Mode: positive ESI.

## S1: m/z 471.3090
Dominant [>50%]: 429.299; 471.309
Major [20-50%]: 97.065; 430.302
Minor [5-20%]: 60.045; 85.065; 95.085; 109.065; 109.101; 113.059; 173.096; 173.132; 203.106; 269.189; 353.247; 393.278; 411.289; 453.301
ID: C29H43O5+; most likely C29H42O5 as [M+H]+. No structure assigned. This scan alone may not settle the call. (p = 0.85). Retention time: 382 s.
Assigned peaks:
  85.065 C5H9O+
  95.085 C7H11+
  97.065 C6H9O+
  109.065 C7H9O+
  109.101 C8H13+
  113.059 C6H9O2+
  173.096 C12H13O+
  173.132 C13H17+
  203.106 C13H15O2+
  269.189 C19H25O+
  353.247 C24H33O2+
  393.278 C27H37O2+
  411.289 C27H39O3+
  429.299 C27H41O4+
  471.309 C29H43O5+ precursor

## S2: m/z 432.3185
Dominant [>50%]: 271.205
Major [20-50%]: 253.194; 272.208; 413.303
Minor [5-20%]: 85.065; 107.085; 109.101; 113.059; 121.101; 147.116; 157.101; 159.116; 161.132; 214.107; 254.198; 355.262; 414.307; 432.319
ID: C27H43O4+; most likely C27H42O4 as [M+H]+. No structure assigned. Likely class: Steroids and steroid derivatives. The selected precursor is its M+1 isotope peak. (p = 0.87). Retention time: 382 s.

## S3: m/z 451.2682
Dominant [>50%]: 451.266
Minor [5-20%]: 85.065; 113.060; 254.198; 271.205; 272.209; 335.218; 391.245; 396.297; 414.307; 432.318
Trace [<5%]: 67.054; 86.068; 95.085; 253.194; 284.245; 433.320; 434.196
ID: Ion formula probably C25H39O7+. Another ion of the same compound would help confirm this. Retention time: 371 s.

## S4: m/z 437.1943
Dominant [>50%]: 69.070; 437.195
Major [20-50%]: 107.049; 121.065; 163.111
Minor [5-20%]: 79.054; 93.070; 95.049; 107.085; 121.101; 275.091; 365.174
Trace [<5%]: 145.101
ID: Ion formula probably C26H29O6+. (p = 0.56). Retention time: 379 s.
Assigned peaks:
  69.070 C5H9+
  79.054 C6H7+
  93.070 C7H9+
  95.049 C6H7O+
  107.049 C7H7O+
  107.085 C8H11+
  121.065 C8H9O+
  145.101 C11H13+
  163.111 C11H15O+
  275.091 C15H15O5+
  365.174 C23H25O4+
  437.195 C26H29O6+ precursor

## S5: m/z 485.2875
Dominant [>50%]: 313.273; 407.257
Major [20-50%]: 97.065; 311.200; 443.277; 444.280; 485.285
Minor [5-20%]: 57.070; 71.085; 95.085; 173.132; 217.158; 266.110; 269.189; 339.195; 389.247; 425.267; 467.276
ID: Tentatively the lipid LPG 16:0 (C22H45O9P, [M+H]+). (p = 0.52). Retention time: 383 s.
Assigned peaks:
  57.070 C4H9+
  71.085 C5H11+
  95.085 C7H11+
  97.065 C6H9O+
  173.132 C13H17+
  217.158 C15H21O+
  313.273 C19H37O3+
  443.277 C20H44O8P+
  467.276 C22H44O8P+
  485.285 C22H46O9P+ precursor

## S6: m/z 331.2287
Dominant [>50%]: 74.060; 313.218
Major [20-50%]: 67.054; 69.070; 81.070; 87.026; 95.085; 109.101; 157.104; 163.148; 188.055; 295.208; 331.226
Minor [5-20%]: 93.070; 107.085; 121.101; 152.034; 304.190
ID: Ion formula probably C21H31O3+. Retention time: 390 s.

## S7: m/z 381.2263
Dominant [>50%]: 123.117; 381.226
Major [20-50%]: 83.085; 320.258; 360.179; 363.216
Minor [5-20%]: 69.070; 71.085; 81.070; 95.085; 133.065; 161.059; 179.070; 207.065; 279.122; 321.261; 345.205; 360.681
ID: Ion formula probably C21H33O6+. (p = 0.59). Retention time: 389 s.
Assigned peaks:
  69.070 C5H9+
  71.085 C5H11+
  81.070 C6H9+
  83.085 C6H11+
  95.085 C7H11+
  123.117 C9H15+
  133.065 C9H9O+
  161.059 C10H9O2+
  179.070 C10H11O3+
  207.065 C11H11O4+
  279.122 C15H19O5+
  345.205 C21H29O4+
  363.216 C21H31O5+
  381.226 C21H33O6+ precursor

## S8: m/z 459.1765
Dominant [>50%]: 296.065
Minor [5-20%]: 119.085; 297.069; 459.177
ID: C26H28NaO6+; most likely C26H28O6 as [M+Na]+. No structure assigned. (p = 0.85). Retention time: 381 s.
Assigned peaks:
  119.085 C9H11+
  296.065 C15H13NaO5+•
  459.177 C26H28NaO6+ precursor

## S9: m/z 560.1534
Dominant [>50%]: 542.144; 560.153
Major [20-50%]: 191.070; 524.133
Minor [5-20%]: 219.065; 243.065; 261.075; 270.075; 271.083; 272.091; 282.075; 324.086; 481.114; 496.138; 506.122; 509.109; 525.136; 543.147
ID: [M+H]+ of C30H25NO10; a weak lead is COc1cc(O)c2c(c1)C1=CC3=Nc4cc(C)c(-c5cc(OC)cc(O)c5C(=O)O)cc4OC3(O)CC1(C)OC2=O or something close to it. Likely class: Benzoxazines. (p = 0.52). Retention time: 372 s.
Assigned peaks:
  191.070 C11H11O3+
  219.065 C12H11O4+
  243.065 C14H11O4+
  261.075 C14H13O5+
  270.075 C15H12NO4+
  272.091 C15H14NO4+
  282.075 C16H12NO4+
  324.086 C18H14NO5+
  496.138 C29H22NO7+
  506.122 C30H20NO7+
  509.109 C29H19NO8+•
  524.133 C30H22NO8+
  542.144 C30H24NO9+
  560.153 C30H26NO10+ precursor
Structure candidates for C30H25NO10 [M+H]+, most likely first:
  COc1cc(O)c2c(c1)C1=CC3=Nc4cc(C)c(-c5cc(OC)cc(O)c5C(=O)O)cc4OC3(O)CC1(C)OC2=O, p=0.41
  not listed, p=0.59

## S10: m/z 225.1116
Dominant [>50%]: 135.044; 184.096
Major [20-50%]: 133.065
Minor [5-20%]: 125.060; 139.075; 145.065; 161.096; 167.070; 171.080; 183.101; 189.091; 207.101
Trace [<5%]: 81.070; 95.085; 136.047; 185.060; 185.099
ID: C12H17O4+; most likely C12H16O4 as [M+H]+. No structure assigned. (p = 0.95). Retention time: 379 s.
Assigned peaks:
  81.070 C6H9+
  95.085 C7H11+
  125.060 C7H9O2+
  133.065 C9H9O+
  135.044 C8H7O2+
  139.075 C8H11O2+
  145.065 C10H9O+
  161.096 C11H13O+
  167.070 C9H11O3+
  171.080 C12H11O+
  183.101 C10H15O3+
  189.091 C12H13O2+
  207.101 C12H15O3+

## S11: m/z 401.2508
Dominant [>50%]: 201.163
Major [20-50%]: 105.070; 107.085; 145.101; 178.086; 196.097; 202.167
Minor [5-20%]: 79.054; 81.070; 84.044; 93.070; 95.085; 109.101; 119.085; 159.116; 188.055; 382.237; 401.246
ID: The ion is C24H34NO4+. The selected precursor is its M+1 isotope peak. (p = 0.96). Retention time: 390 s.

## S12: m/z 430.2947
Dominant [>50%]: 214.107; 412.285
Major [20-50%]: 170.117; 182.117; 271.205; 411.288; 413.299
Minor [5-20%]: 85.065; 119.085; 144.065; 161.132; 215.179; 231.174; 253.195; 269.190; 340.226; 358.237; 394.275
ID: [M+H]+ of C26H39NO4, probably CCC(C)c1c(O)c(C(=O)C2C3C(C)CC(C)CC3C=CC2C2(C)OC2C)c(O)n1C. (p = 0.70). Retention time: 371 s.
Assigned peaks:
  85.065 C5H9O+
  119.085 C9H11+
  144.065 C6H10NO3+
  161.132 C12H17+
  170.117 C9H16NO2+ (*c1c(O)c(C(C)CC)n(C)c1O)
  182.117 C10H16NO2+
  214.107 C10H16NO4+
  215.179 C16H23+
  231.174 C16H23O+
  253.195 C19H25+
  269.190 C19H25O+
  271.205 C19H27O+
  340.226 C22H30NO2+
  358.237 C22H32NO3+ (*C1C=CC2CC(C)CC(C)C2C1C(=O)c1c(O)c(C(C)CC)n(C)c1O)
Structure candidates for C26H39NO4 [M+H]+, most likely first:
  CCC(C)c1c(O)c(C(=O)C2C3C(C)CC(C)CC3C=CC2C2(C)OC2C)c(O)n1C, p=0.70
  C=C(C(C)O)C1C=CC2CC(C)CC(C)C2C1C(O)=C1C(=O)C(C(C)CC)N(C)C1=O, p=0.08
  CC1=CC2CC(C)CC(C)C2C(C(=O)C2=C(O)C(C(C)C)N(C)C2=O)C1C1(C)OC1C, p=0.03
  not listed, p=0.19

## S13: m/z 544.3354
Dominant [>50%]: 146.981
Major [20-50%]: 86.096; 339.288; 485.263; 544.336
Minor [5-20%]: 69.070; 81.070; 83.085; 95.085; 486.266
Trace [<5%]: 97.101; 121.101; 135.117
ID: Probably LPC 18:1, C26H52NO7P, as [M+Na]+. (p = 0.90). Retention time: 392 s.
Assigned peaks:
  69.070 C5H9+
  81.070 C6H9+
  83.085 C6H11+
  86.096 C5H12N+
  95.085 C7H11+
  97.101 C7H13+
  135.117 C10H15+
  146.981 C2H5NaO4P+
  339.288 C21H39O3+
  485.263 C23H43NaO7P+
  544.336 C26H52NNaO7P+ precursor

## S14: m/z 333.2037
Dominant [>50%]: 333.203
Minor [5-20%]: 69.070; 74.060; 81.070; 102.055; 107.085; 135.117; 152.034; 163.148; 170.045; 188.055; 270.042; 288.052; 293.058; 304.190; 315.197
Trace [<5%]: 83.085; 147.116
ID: Ion formula probably C18H30NaO4+. This scan alone may not settle the call. Retention time: 386 s.

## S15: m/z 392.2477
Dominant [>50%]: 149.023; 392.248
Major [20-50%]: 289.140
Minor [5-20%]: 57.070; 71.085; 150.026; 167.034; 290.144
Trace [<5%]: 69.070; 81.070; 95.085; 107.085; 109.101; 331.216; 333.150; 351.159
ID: C21H36NaO5+; most likely C21H36O5 as [M+Na]+. No structure assigned. The selected precursor is its M+1 isotope peak. (p = 0.82). Retention time: 381 s.

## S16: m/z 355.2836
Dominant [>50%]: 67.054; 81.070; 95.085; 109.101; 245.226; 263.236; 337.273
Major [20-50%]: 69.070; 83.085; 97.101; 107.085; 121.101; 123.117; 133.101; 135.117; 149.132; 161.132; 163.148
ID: C21H39O4+; most likely C21H38O4 as [M+H]+. No structure assigned. (p = 0.97). Retention time: 392 s.
Assigned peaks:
  67.054 C5H7+
  69.070 C5H9+
  81.070 C6H9+
  83.085 C6H11+
  95.085 C7H11+
  97.101 C7H13+
  107.085 C8H11+
  109.101 C8H13+
  123.117 C9H15+
  133.101 C10H13+
  135.117 C10H15+
  149.132 C11H17+
  161.132 C12H17+
  163.148 C12H19+
  245.226 C18H29+
  263.236 C18H31O+
  337.273 C21H37O3+

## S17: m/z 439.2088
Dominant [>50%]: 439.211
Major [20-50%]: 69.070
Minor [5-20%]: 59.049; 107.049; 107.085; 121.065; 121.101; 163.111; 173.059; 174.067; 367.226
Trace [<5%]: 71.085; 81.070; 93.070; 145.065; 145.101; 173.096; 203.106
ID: C26H31O6+; most likely C26H30O6 as [M+H]+. No structure assigned. This scan alone may not settle the call. (p = 0.74). Retention time: 372 s.
Assigned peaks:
  59.049 C3H7O+
  69.070 C5H9+
  71.085 C5H11+
  81.070 C6H9+
  93.070 C7H9+
  107.049 C7H7O+
  107.085 C8H11+
  121.065 C8H9O+
  145.065 C10H9O+
  145.101 C11H13+
  163.111 C11H15O+
  173.059 C11H9O2+
  173.096 C12H13O+
  174.067 C11H10O2+•
  203.106 C13H15O2+
  367.226 C24H31O3+
  439.211 C26H31O6+ precursor

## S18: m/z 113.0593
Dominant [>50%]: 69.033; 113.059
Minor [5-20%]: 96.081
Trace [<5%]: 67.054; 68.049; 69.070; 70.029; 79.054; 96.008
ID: Tentatively (Hydroxyethyl)methacrylate, C=C(C)C(=O)OCCO (C6H10O3, [M+H-H2O]+). (p = 0.67). Retention time: 370 s.
Assigned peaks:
  67.054 C5H7+
  69.033 C4H5O+
  69.070 C5H9+
  113.059 C6H9O2+ precursor
Structure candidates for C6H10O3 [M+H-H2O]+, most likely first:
  (Hydroxyethyl)methacrylate, C=C(C)C(=O)OCCO, p=0.67
  not listed, p=0.33

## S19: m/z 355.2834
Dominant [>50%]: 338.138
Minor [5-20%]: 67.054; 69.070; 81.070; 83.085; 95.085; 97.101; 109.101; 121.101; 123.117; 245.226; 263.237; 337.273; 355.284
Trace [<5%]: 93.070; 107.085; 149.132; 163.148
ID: The ion is C21H39O4+. Some main peaks are unassigned, so the spectrum may be mixed. Retention time: 371 s.

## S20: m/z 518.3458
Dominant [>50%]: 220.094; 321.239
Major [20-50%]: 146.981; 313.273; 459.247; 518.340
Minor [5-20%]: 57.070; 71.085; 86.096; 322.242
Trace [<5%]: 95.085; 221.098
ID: By mass alone: 86.096 C5H12N+, 71.085 C5H11+, 57.070 C4H9+. Often a marker: 86.096 (leucine or isoleucine immonium); isomers are possible. No confident formula. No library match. Retention time: 379 s.

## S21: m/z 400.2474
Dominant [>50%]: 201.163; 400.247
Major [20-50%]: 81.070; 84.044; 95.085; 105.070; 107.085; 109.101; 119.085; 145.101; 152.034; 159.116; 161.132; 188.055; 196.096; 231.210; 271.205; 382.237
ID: [M+H]+ of C24H33NO4, probably Altersetin, CC=CC=CC1C=CC2CC(C)CCC2C1(C)C(O)=C1C(=O)NC(C(C)O)C1=O. (p = 0.78). Retention time: 372 s.
Assigned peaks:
  81.070 C6H9+
  84.044 C4H6NO+
  95.085 C7H11+
  105.070 C8H9+
  107.085 C8H11+
  109.101 C8H13+
  119.085 C9H11+
  145.101 C11H13+
  152.034 C7H6NO3+
  159.116 C12H15+
  161.132 C12H17+
  196.096 C10H14NO3+
  201.163 C15H21+
  231.210 C17H27+ (*C1(C)C(C=CC=CC)C=CC2CC(C)CCC21)
  271.205 C19H27O+
  382.237 C24H32NO3+
  400.247 C24H34NO4+ precursor
Structure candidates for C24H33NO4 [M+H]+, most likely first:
  Altersetin, CC=CC=CC1C=CC2CC(C)CCC2C1(C)C(O)=C1C(=O)NC(C(C)O)C1=O, p=0.78
  CC=CC=CC1C=CC2CC(C)CCC2C1(C)C(O)=C1C(=O)C(CO)N(C)C1=O, p=0.10
  not listed, p=0.12

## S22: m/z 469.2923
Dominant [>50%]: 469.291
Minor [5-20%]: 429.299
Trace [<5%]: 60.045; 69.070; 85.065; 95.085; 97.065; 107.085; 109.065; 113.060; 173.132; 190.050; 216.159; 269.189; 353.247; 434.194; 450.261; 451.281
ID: Mass differences fit H2O to 451.281. By mass alone: 173.132 C13H17+, 113.060 C6H9O2+, 109.065 C7H9O+, 107.085 C8H11+, 97.065 C6H9O+, 95.085 C7H11+, 85.065 C5H9O+, 69.070 C5H9+, 60.045 C2H6NO+. No confident formula. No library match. Retention time: 386 s.

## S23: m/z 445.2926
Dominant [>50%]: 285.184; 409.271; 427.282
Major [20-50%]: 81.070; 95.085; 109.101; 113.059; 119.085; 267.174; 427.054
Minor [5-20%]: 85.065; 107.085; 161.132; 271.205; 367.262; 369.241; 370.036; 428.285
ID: Mass differences fit H2O to 427.282, 2 H2O to 409.271. By mass alone: 161.132 C12H17+, 119.085 C9H11+, 113.059 C6H9O2+, 109.101 C8H13+, 107.085 C8H11+, 95.085 C7H11+, 85.065 C5H9O+, 81.070 C6H9+. No confident formula. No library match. Retention time: 376 s.

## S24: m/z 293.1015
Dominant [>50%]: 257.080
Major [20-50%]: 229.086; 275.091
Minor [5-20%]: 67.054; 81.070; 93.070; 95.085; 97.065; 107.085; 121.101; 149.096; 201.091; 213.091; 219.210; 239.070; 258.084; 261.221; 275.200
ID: [M+H]+ of C15H16O6; a weak lead is Altenuene, COc1cc(O)c2c(c1)C1=CC(O)C(O)CC1(C)OC2=O or something close to it. (p = 0.66). Retention time: 389 s.
Assigned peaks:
  67.054 C5H7+
  81.070 C6H9+
  93.070 C7H9+
  95.085 C7H11+
  97.065 C6H9O+
  107.085 C8H11+
  149.096 C10H13O+
  201.091 C13H13O2+
  213.091 C14H13O2+
  229.086 C14H13O3+
  239.070 C15H11O3+
  257.080 C15H13O4+
  275.091 C15H15O5+
Structure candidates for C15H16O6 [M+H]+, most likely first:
  Altenuene, COc1cc(O)c2c(c1)C1=CC(O)C(O)CC1(C)OC2=O, p=0.33
  not listed, p=0.67

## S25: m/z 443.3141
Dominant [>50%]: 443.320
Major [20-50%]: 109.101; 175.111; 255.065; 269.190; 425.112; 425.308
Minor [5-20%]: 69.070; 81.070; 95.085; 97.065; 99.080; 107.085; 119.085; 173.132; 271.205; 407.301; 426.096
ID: By mass alone: 173.132 C13H17+, 119.085 C9H11+, 109.101 C8H13+, 107.085 C8H11+, 99.080 C6H11O+, 97.065 C6H9O+, 95.085 C7H11+, 81.070 C6H9+, 69.070 C5H9+. No confident formula. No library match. Retention time: 381 s.

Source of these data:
Species: Alternaria
Mass spectrometer: Q Exactive
This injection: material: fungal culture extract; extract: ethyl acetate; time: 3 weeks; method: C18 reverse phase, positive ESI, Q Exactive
Project: Chemical and Genetic Fungal Diversity
Tags: LCMS, ALTERNARIA
